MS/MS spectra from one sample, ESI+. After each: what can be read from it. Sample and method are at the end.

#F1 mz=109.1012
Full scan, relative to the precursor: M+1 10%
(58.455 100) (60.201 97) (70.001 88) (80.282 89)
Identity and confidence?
The ion is C8H13+. May be an in-source fragment. Much of the strong signal is not assigned to this ion. Retention time: 6.6 min. CE 30.

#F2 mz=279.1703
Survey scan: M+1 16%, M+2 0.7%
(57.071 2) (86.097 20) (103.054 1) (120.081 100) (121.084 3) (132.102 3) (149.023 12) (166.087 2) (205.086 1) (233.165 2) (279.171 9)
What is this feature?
[M+H]+ of C15H22N2O3; a weak lead is H-Phe-Leu-OH, CC(C)CC(NC(=O)C(N)Cc1ccccc1)C(=O)O or something close to it. Retention time: 6.7 min. CE 30.
Fragment ions: m/z 279.171 C15H23N2O3+ (precursor); m/z 149.023 C8H5O3+; m/z 120.081 C8H10N+; m/z 86.097 C5H12N+

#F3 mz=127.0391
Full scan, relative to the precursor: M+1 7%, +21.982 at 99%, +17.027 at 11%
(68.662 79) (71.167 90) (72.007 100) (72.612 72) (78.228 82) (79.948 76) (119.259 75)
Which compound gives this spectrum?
Best ion formula, uncertain: C6H7O3+. Another ion of the same compound would help confirm this. Much of the strong signal is not assigned to this ion. Retention time: 6.6 min. CE 30.

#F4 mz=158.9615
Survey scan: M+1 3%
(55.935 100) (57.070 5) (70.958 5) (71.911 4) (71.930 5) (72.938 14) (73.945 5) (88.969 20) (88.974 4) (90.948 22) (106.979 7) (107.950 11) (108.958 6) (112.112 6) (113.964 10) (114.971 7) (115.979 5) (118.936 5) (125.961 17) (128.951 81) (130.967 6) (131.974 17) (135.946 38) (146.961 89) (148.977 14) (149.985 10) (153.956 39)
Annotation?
Reads as inorganic or metal-containing ion. Retention time: 6.6 min. CE 30.

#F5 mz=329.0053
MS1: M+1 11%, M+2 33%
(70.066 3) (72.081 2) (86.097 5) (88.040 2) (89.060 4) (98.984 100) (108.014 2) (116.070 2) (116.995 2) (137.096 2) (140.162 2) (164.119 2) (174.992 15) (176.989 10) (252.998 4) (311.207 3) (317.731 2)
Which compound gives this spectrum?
Best ion formula, uncertain: C9H19Cl3O4P+. The selected precursor is its M+2 isotope peak. Retention time: 6.6 min. CE 30.

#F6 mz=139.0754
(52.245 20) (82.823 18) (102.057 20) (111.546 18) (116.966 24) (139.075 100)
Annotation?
Best ion formula, uncertain: C8H11O2+. This scan alone may not settle the call. Much of the strong signal is not assigned to this ion. The spectrum may be mixed. Retention time: 6.7 min. CE 30.

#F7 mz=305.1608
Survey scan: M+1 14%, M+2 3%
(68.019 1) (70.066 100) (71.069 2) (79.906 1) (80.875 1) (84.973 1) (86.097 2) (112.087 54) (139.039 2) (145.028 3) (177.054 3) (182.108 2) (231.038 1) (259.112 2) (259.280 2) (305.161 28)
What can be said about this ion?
Best ion formula, uncertain: C15H21N4O3+. Retention time: 6.6 min. CE 30.
Fragment ions: m/z 305.161 C15H21N4O3+ (precursor); m/z 112.087 C5H10N3+; m/z 70.066 C4H8N+
Chance of each structure for C15H20N4O3 [M+H]+: 0.13 COc1cc(C=CC(=O)NC2CCCN2C(=N)N)ccc1O (in silico); 0.87 other

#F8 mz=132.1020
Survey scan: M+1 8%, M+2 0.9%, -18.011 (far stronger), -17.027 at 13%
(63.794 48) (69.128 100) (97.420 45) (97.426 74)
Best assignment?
Best ion formula, uncertain: C6H14NO2+. This scan alone may not settle the call. Much of the strong signal is not assigned to this ion. Retention time: 6.6 min. CE 30.

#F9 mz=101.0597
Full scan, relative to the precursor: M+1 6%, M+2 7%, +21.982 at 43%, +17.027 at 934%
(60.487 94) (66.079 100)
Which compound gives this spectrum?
Best ion formula, uncertain: C5H9O2+. This scan alone may not settle the call. Much of the strong signal is not assigned to this ion. Retention time: 6.7 min. CE 30.

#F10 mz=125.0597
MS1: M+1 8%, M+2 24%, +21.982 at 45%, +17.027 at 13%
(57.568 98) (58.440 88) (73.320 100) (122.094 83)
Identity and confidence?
Best ion formula, uncertain: C7H9O2+. May be an in-source fragment. Much of the strong signal is not assigned to this ion. Retention time: 6.7 min. CE 30.

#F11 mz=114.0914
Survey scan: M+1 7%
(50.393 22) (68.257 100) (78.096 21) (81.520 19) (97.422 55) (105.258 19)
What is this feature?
Best ion formula, uncertain: C6H12NO+. This scan alone may not settle the call. Much of the strong signal is not assigned to this ion. Retention time: 6.6 min. CE 30.

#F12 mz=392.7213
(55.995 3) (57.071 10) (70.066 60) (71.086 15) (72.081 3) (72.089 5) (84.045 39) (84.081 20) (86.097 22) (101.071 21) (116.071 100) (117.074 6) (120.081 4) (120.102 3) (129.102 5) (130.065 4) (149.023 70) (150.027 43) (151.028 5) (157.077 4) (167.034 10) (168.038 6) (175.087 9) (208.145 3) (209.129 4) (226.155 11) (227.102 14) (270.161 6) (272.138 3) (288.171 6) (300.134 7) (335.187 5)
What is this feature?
Fragments with one fitting formula: 116.071 C5H10NO2+, 101.071 C4H9N2O+, 86.097 C5H12N+, 84.081 C5H10N+, 84.045 C4H6NO+, 71.086 C5H11+, 70.066 C4H8N+, 57.071 C4H9+. Commonly read as 86.097 (leucine or isoleucine immonium), 84.081 (lysine or pipecolate immonium), 84.045 (glutamate or glutamine fragment), though other structures fit. The spectrum may be mixed. Retention time: 6.6 min. CE 30.

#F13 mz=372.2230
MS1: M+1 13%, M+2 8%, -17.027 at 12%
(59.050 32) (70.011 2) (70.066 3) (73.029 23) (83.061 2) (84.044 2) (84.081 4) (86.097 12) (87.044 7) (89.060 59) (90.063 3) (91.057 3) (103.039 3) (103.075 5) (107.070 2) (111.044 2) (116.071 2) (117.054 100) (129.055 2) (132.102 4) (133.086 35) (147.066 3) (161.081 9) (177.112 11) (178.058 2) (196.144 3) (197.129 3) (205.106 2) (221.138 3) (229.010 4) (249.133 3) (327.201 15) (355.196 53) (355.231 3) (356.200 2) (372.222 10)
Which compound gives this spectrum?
[M+NH4]+ of C15H30O9, probably COC(=O)COCCOCCOCCOCCOCCOCCO. Likely class: Carboxylic acids and derivatives. Retention time: 6.6 min. CE 30.
Fragment ions: m/z 372.222 C15H34NO9+ (precursor); m/z 355.196 C15H31O9+ (NH3 lost); m/z 327.201 C14H31O8+ (CH3NO lost); m/z 177.112 C8H17O4+ from *CCOCCOCCOCCO; m/z 161.081 C7H13O4+; m/z 117.054 C5H9O3+; m/z 103.075 C5H11O2+; m/z 89.060 C4H9O2+ from *CCOCCO; m/z 87.044 C4H7O2+; m/z 73.029 C3H5O2+; m/z 59.050 C3H7O+
Chance of each structure for C15H30O9 [M+NH4]+: 0.70 COC(=O)COCCOCCOCCOCCOCCOCCO; 0.05 O=C(O)CCOCCOCCOCCOCCOCCOCCO; 0.25 other

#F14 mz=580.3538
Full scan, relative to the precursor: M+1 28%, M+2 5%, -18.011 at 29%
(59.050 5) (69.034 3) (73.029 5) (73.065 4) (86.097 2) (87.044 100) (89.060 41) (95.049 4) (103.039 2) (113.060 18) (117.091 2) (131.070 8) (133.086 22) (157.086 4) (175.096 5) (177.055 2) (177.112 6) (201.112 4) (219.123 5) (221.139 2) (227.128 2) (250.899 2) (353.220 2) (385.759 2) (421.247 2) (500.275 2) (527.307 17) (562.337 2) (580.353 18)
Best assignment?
Best ion formula, uncertain: C24H54NO14+. Likely class: Organooxygen compounds. Retention time: 6.6 min. CE 30.
Fragment ions: m/z 580.353 C24H54NO14+ (precursor); m/z 527.307 C24H47O12+ (2 H2O + NH3 lost); m/z 219.123 C10H19O5+; m/z 177.112 C8H17O4+; m/z 175.096 C8H15O4+; m/z 131.070 C6H11O3+; m/z 113.060 C6H9O2+; m/z 95.049 C6H7O+; m/z 89.060 C4H9O2+; m/z 87.044 C4H7O2+; m/z 73.065 C4H9O+; m/z 73.029 C3H5O2+; m/z 59.050 C3H7O+
Chance of each structure for C24H50O14 [M+NH4]+: 0.20 OCCOCCOCCOCCOCCOCCOCCOCCOCCOCCOCCOCCOO; 0.04 OCCOCCOCCOCCOCCOCCOOCCOCCOCCOCCOCCOCCO; 0.76 other

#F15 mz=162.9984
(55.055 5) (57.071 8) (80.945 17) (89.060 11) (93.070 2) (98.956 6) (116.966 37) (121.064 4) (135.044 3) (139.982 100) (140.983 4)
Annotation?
Reads as inorganic or metal-containing ion. The spectrum may be mixed. Retention time: 6.6 min. CE 30.

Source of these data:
MS platform: Thermo Scientific Q Exactive Plus
